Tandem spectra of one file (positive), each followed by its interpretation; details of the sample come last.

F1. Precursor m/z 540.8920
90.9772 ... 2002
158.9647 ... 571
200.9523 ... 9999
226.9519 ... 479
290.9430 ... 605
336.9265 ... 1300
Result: Likely inorganic or metal-containing ion. Retention 34 s.

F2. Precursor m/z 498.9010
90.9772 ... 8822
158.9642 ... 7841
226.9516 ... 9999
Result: Likely salt cluster ion: C7H3O10F6Na6+. Retention 34 s.

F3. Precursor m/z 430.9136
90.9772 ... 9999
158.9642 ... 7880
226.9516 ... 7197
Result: Likely salt cluster ion: C6H6O12Na7+. Retention 34 s.

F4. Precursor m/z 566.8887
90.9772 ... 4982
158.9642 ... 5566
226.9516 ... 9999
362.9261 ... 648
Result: Likely inorganic or metal-containing ion. Retention 34 s.

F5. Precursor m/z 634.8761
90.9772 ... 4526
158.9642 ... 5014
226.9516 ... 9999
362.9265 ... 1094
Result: Likely inorganic or metal-containing ion. Retention 35 s.

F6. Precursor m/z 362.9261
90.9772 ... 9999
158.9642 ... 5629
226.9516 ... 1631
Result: Likely salt cluster ion: C5H5O10Na6+. Retention 35 s.

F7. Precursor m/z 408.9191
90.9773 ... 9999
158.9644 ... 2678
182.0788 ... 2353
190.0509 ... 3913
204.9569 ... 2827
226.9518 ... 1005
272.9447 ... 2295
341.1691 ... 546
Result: Likely inorganic or metal-containing ion. Retention 36 s.

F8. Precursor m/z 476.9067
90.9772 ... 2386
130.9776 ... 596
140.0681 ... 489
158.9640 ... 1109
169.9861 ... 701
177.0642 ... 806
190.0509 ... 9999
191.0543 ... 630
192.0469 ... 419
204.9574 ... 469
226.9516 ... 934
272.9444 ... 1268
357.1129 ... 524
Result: Likely inorganic or metal-containing ion. This scan alone may not settle the call. Retention 36 s.

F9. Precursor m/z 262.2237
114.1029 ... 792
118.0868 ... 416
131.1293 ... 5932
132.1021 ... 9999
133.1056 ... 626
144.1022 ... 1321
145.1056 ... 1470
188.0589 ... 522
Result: Unknown. Retention 37 s.

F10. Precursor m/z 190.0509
85.0291 ... 261 C4H5O2+
113.0601 ... 731
130.9776 ... 3606 C2H4NaO3S+ (C3H9N lost)
131.0341 ... 164
131.0705 ... 1468
190.0510 ... 9999 C5H13NNaO3S+ precursor
Result: Ion formula probably C5H13NNaO3S+. Retention 37 s.
Possible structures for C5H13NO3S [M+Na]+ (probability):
25% trimethyl(2-sulfoethyl)azanium, C[N+](C)(C)CCS(=O)(=O)[O-]
5% 2-(propylamino)ethanesulfonic acid, CCCNCCS(=O)(=O)O
70% not listed

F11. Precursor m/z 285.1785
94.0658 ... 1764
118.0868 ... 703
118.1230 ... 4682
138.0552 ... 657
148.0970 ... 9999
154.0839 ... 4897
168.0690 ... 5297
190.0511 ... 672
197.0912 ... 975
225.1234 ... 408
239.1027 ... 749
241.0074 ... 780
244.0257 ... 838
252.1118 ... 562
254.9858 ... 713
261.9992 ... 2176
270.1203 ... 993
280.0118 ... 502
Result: No annotation. Retention 38 s.

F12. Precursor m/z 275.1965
132.1021 ... 5541 C6H14NO2+
138.0551 ... 1274 C7H8NO2+
144.1020 ... 9999 C7H14NO2+
158.1177 ... 2783 C8H16NO2+
Result: Ion formula probably C13H27N2O4+. Retention 40 s.

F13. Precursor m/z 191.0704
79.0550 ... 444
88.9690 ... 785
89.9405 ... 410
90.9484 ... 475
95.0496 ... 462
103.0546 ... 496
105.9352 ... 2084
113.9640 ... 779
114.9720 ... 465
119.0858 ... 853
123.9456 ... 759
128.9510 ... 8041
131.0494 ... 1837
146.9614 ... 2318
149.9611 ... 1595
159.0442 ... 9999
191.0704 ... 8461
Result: The ion is C11H11O3+. Retention 46 s.

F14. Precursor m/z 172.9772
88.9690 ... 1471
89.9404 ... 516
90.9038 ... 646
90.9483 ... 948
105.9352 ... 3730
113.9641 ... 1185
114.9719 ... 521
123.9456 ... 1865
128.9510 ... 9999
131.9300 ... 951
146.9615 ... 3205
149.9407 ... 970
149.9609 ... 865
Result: Likely inorganic or metal-containing ion. Retention 47 s.

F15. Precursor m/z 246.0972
94.0657 ... 236 C6H8N+
122.0603 ... 413 C7H8NO+
124.0760 ... 349 C7H10NO+
136.0758 ... 506 C8H10NO+
140.0708 ... 279 C7H10NO2+
146.0814 ... 512 C6H12NO3+
150.0549 ... 210 C8H8NO2+ (C2H8O4 lost)
152.0707 ... 1670 C8H10NO2+ (C2H6O4 lost)
154.0864 ... 679 C8H12NO2+ (C2H4O4 lost)
164.0708 ... 317 C9H10NO2+ (CH6O4 lost)
168.0656 ... 417 C8H10NO3+ (C2H6O3 lost)
169.0735 ... 253
172.0605 ... 410 C7H10NO4+ (C3H6O2 lost)
180.0657 ... 174 C9H10NO3+ (CH6O3 lost)
182.0814 ... 702 C9H12NO3+ (CH2O2 + H2O lost)
196.0608 ... 152 C9H10NO4+ (CH6O2 lost)
198.0762 ... 554 C9H12NO4+ (CH4O2 lost)
200.0919 ... 3012 C9H14NO4+ (CH2O2 lost)
210.0763 ... 1058 C10H12NO4+ (2 H2O lost)
228.0869 ... 349 C10H14NO5+ (H2O lost)
231.0737 ... 256
246.0974 ... 9999 C10H16NO6+ precursor
Result: [M+H]+ of C10H15NO6; best candidate, uncertain: Mycosporine glycine, COC1=C(NCC(=O)O)CC(O)(CO)CC1=O. Class: Carboxylic acids and derivatives. Retention 48 s.
Possible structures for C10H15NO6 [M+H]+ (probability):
53% Mycosporine glycine, COC1=C(NCC(=O)O)CC(O)(CO)CC1=O
47% not listed

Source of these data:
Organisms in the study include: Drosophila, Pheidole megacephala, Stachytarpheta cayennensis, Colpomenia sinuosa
Mass spectrometer: Q Exactive
Preparation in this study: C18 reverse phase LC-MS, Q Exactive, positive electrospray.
Latitude and longitude as deposited: 21.65 N, 158.07 W
Extract: methanol-water (4:1)
Method: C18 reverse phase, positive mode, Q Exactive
Material: insect
Study: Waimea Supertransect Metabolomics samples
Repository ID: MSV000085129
